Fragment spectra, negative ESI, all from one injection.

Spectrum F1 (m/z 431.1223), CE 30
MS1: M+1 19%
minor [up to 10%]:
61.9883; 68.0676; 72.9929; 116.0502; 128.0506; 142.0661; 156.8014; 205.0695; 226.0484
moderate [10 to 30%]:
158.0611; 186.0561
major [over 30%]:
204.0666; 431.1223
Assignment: Tentative composition C22H20N2NaO6-. This ion alone may not settle the call. Retention 449 s.
Peak assignments: 116.0502: C8H6N- | 158.0611: C10H8NO- | 186.0561: C11H8NO2- | 204.0666: C11H10NO3- | 226.0484: C11H9NNaO3- | 431.1223: C22H20N2NaO6- precursor

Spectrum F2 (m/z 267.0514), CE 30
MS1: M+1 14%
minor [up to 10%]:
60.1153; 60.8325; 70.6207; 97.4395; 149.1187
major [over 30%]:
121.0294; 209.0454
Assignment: Ion C12H11O7-, likely [M-H]- of C12H12O7; structure open. Retention 454 s.
Peak assignments: 121.0294: C7H5O2- loss of C5H6O5 | 209.0454: C10H9O5- loss of C2H2O2

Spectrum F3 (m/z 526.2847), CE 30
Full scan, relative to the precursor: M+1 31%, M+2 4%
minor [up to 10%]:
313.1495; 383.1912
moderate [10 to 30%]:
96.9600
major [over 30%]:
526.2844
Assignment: Ion C27H44NO7S-, likely [M-H]- of C27H45NO7S; structure open. Likely class: Steroids and steroid derivatives. Retention 472 s.
Peak assignments: 96.9600: HO4S- | 526.2844: C27H44NO7S- precursor

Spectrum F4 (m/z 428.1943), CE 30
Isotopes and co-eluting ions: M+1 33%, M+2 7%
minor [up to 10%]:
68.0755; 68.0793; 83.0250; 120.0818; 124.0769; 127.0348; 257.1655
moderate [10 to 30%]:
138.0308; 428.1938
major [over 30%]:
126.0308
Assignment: Tentative composition C21H26N5O5-. Retention 494 s.
Peak assignments: 126.0308: C4H4N3O2- | 138.0308: C5H4N3O2- | 428.1938: C21H26N5O5- precursor

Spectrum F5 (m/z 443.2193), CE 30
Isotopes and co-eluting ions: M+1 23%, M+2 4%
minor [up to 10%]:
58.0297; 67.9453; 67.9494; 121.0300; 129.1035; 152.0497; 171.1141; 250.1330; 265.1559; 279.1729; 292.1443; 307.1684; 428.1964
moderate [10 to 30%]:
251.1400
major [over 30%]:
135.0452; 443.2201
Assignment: Tentatively JBIR-94, COc1cc(CCC(=O)NCCCCNC(=O)CCc2ccc(O)c(OC)c2)ccc1O or a related isomer (C24H32N2O6, [M-H]-). Retention 495 s.
Ranked candidates for C24H32N2O6 [M-H]-: JBIR-94, COc1cc(CCC(=O)NCCCCNC(=O)CCc2ccc(O)c(OC)c2)ccc1O: 0.41 | COc1ccc(CCC(=O)NCCCCNC(=O)CCc2ccc(OC)c(O)c2)cc1O (in silico): 0.04 | other: 0.55
Peak assignments: 58.0297: C2H4NO- | 121.0300: C7H5O2- | 129.1035: C6H13N2O- | 135.0452: C8H7O2- | 171.1141: C8H15N2O2- | 251.1400: C13H19N2O3- loss of C11H12O3 | 265.1559: C14H21N2O3- loss of C10H10O3 | 428.1964: C23H28N2O6-• | 443.2201: C24H31N2O6- precursor

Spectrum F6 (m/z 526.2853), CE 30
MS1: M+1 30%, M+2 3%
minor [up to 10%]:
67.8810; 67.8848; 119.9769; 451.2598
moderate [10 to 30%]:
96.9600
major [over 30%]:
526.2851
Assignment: Tentative composition C27H44NO7S-. Likely class: Steroids and steroid derivatives. Retention 545 s.
Peak assignments: 96.9600: HO4S- | 526.2851: C27H44NO7S- precursor

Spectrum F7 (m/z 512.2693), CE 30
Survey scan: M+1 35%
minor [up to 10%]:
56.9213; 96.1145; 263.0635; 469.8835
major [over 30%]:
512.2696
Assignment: Tentative composition C26H42NO7S-. Retention 569 s.

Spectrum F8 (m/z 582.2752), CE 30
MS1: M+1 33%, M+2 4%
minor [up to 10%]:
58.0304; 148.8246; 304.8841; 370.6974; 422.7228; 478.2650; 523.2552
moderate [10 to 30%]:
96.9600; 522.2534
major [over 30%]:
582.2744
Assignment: Tentative composition C29H44NO9S-. Retention 579 s.
Peak assignments: 96.9600: HO4S- | 522.2534: C27H40NO7S- loss of C2H4O2 | 582.2744: C29H44NO9S- precursor

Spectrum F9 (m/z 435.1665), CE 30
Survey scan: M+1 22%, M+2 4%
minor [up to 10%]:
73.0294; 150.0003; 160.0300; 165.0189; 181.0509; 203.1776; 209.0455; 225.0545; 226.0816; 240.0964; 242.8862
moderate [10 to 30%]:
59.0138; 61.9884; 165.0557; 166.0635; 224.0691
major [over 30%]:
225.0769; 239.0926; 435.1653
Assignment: Tentative composition C22H27O9-. Retention 587 s.
Peak assignments: 59.0138: C2H3O2- | 73.0294: C3H5O2- | 165.0557: C9H9O3- | 166.0635: C9H10O3-• | 181.0509: C9H9O4- | 209.0455: C10H9O5- | 224.0691: C11H12O5-• | 225.0769: C11H13O5- | 239.0926: C12H15O5- loss of C10H12O4 | 435.1653: C22H27O9- precursor

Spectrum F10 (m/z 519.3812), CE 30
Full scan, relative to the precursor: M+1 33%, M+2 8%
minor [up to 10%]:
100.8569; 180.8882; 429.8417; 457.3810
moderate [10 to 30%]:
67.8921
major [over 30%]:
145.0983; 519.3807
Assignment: Ion C30H51N2O5-, likely [M-H]- of C30H52N2O5; structure open. Likely class: Steroids and steroid derivatives. Retention 595 s.
Ranked candidates for C30H52N2O5 [M-H]-: Lys-HDCA, CC(CCC(=O)NC(CCCCN)C(=O)O)C1CCC2C3CC(O)C4CC(O)CCC4(C)C3CCC12C (in silico): 0.12 | CC(CCC(=O)NCCCCC(N)C(=O)O)C1CCC2C3CCC4CC(O)CCC4(C)C3CC(O)C12C: 0.08 | Lys-CDCA, CC(CCC(=O)NC(CCCCN)C(=O)O)C1CCC2C3C(O)CC4CC(O)CCC4(C)C3CCC12C: 0.06 | Lys-DCA, CC(CCC(=O)NC(CCCCN)C(=O)O)C1CCC2C3CCC4CC(O)CCC4(C)C3CC(O)C12C: 0.04 | other: 0.70
Peak assignments: 145.0983: C6H13N2O2- | 519.3807: C30H51N2O5- precursor

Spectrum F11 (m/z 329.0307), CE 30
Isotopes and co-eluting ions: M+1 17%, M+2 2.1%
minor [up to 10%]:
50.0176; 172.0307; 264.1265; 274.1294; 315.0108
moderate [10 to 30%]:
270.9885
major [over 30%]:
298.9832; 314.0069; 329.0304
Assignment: Tentatively 3,4'-Di-O-methylellagic acid, COc1cc2c(=O)oc3c(OC)c(O)cc4c(=O)oc(c1O)c2c34 or a related isomer (C16H10O8, [M-H]-). Retention 603 s.
Ranked candidates for C16H10O8 [M-H]-: COc1c(O)cc2c(=O)oc3c(OC)c(O)cc4c(=O)oc1c2c34: 0.08 | 3,4'-Di-O-methylellagic acid, COc1cc2c(=O)oc3c(OC)c(O)cc4c(=O)oc(c1O)c2c34: 0.07 | 2,3-Di-O-methylellagic acid, COc1cc2c(=O)oc3c(O)c(O)cc4c(=O)oc(c1OC)c2c34: 0.06 | 4,4'-Di-O-methylellagic acid, COc1cc2c(=O)oc3c(O)c(OC)cc4c(=O)oc(c1O)c2c34: 0.03 | other: 0.76

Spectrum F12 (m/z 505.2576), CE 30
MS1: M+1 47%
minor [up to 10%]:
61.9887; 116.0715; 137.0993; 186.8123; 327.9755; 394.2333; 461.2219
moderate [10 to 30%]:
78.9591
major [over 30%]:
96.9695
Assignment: Tentative composition C24H42O9P-. Retention 609 s.
Peak assignments: 78.9591: O3P- | 96.9695: H2O4P-

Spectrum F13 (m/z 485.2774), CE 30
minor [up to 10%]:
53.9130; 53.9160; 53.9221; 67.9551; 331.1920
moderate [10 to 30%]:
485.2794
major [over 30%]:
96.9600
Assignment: Formula candidates: C26H45O4S2- (score 0.53, explains 60%). The first would be C26H46O4S2 as [M-H]-. The spectrum may be mixed. Retention 625 s.

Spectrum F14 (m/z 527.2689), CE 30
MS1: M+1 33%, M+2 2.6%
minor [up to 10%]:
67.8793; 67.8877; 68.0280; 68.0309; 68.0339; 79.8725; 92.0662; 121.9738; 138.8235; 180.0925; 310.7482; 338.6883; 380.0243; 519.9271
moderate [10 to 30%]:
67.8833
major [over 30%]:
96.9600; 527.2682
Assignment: Ion C27H43O8S-, likely [M-H]- of C27H44O8S; structure open. Likely class: Steroids and steroid derivatives. A better scan would help confirm this. Retention 653 s.
Peak assignments: 96.9600: HO4S- | 527.2682: C27H43O8S- precursor

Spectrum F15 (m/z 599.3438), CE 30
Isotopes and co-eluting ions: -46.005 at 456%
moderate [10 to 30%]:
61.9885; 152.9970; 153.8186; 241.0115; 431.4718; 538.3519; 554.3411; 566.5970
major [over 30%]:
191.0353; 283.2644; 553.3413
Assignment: Tentative composition C31H51O11-. Retention 666 s.

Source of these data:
Mass spectrometer: Thermo Scientific Q Exactive Plus
